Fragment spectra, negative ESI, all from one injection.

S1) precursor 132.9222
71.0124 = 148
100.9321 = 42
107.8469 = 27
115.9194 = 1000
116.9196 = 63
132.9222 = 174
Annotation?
Reads as inorganic or metal-containing ion. This scan alone may not settle the call. RT 2148 s. Collision energy 21.5.

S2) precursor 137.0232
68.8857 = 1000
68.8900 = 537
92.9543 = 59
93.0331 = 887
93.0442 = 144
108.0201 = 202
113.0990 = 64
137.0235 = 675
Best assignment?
Mass differences fit CO2 to 93.0331. No confident formula. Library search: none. RT 2148 s. Collision energy 21.5.

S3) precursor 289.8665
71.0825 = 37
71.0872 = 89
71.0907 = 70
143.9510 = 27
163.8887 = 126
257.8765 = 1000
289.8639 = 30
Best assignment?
Reads as inorganic or metal-containing ion. This scan alone may not settle the call. RT 2149 s. Collision energy 21.5.

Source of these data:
Organism: Solanum lycopersicum
MS platform: Thermo Q Exactive Plus Orbitrap
Preparation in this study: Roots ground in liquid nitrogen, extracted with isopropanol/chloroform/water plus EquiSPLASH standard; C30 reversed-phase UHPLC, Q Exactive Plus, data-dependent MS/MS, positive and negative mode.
Material: roots
Extract: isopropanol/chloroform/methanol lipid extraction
Method: C30 reversed phase, negative mode
Strain: Moneymaker
Treatment: hypoxia (48 h waterlogging)
Title: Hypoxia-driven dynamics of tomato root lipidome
